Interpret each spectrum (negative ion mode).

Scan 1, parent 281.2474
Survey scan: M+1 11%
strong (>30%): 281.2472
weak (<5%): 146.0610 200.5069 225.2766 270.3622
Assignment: Tentative composition C18H33O2-. This scan alone may not settle the call. RT = 1.7 min Energy setting: 30.

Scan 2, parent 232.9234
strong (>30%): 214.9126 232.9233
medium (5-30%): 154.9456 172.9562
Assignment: Likely inorganic or metal-containing ion. Estimated probability 0.80. RT = 1.7 min Energy setting: 30.

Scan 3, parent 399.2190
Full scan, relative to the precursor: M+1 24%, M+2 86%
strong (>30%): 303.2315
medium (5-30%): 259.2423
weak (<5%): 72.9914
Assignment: Candidate ion formulas, none certain: C21H35O5S- (70% of fragment height). RT = 1.8 min Energy setting: 30.

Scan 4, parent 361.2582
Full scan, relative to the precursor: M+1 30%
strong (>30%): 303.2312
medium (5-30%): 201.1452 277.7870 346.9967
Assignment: Tentative composition C19H37O6-. This scan alone may not settle the call. RT = 1.8 min Energy setting: 30.

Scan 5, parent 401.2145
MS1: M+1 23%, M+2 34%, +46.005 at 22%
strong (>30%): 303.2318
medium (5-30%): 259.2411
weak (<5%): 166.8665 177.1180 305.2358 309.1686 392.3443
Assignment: Candidate ion formulas, none certain: C24H33O3S- (63% of fragment height). RT = 1.8 min Energy setting: 30.

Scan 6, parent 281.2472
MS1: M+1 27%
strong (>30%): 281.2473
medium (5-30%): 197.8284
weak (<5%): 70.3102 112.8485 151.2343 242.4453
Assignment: Tentative composition C18H33O2-. This scan alone may not settle the call. RT = 1.8 min Energy setting: 30.

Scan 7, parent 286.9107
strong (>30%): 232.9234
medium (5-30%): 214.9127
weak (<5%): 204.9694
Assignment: Candidate ion formulas, none certain: C10H5BrClO3- (51% of fragment height). Top candidate: [M-H]- of C10H6BrClO3. RT = 1.9 min Energy setting: 30.

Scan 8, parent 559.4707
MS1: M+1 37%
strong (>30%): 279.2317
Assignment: Composition C36H63O4-; not identified further. Estimated probability 0.94. RT = 1.9 min Energy setting: 30.
Assigned peaks: 279.2317 C18H31O2-

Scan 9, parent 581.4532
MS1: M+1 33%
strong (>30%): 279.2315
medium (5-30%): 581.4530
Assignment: Composition C36H62NaO4-; not identified further. Another ion of the same compound would help confirm this. Estimated probability 0.93. RT = 1.9 min Energy setting: 30.
Assigned peaks: 581.4530 C36H62NaO4- (precursor) | 279.2315 C18H31O2-

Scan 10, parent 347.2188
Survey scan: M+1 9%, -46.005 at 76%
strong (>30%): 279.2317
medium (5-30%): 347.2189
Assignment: Tentative composition C19H32NaO4-. Another ion of the same compound would help confirm this. Estimated probability 0.74. RT = 1.9 min Energy setting: 30.
Assigned peaks: 347.2189 C19H32NaO4- (precursor) | 279.2317 C18H31O2- loss of CHNaO2

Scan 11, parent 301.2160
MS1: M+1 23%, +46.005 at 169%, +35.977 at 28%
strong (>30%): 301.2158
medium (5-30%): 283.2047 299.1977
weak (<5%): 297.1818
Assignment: Tentative composition C20H29O2-. This scan alone may not settle the call. RT = 1.9 min Energy setting: 30.

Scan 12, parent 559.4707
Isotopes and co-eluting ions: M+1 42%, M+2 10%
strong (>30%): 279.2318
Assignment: Composition C36H63O4-; not identified further. This scan alone may not settle the call. Estimated probability 0.93. RT = 1.9 min Energy setting: 30.
Assigned peaks: 279.2318 C18H31O2-

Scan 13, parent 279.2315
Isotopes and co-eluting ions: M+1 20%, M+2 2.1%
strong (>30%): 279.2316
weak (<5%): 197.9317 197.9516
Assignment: Tentative composition C18H31O2-. Another ion of the same compound would help confirm this. RT = 2.0 min Energy setting: 30.

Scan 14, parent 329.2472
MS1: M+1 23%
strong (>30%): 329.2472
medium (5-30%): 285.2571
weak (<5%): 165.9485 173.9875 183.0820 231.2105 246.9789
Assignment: Ion C22H33O2-, likely [M-H]- of C22H34O2; structure open. Class: Fatty Acyls. Estimated probability 0.78. RT = 2.0 min Energy setting: 30.
Assigned peaks: 329.2472 C22H33O2- (precursor) | 285.2571 C21H33- loss of CO2 | 231.2105 C17H27- loss of C5H6O2

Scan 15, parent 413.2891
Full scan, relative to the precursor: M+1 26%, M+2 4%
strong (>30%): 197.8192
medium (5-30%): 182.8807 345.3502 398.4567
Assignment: Tentative composition C23H41O6-. Some main peaks are unassigned, so the spectrum may be mixed. RT = 2.1 min Energy setting: 30.

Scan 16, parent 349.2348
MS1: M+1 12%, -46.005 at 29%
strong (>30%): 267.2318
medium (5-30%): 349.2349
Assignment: Tentative composition C19H34NaO4-. Another ion of the same compound would help confirm this. Estimated probability 0.82. RT = 2.1 min Energy setting: 30.
Assigned peaks: 349.2349 C19H34NaO4- (precursor) | 267.2318 C17H31O2- loss of C2H3NaO2

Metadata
Acquired on: Thermo Q Exactive Plus Orbitrap
Method: CSH, negative mode
Run type: pooled QC
Sample metadata: material: Jejunum
Project: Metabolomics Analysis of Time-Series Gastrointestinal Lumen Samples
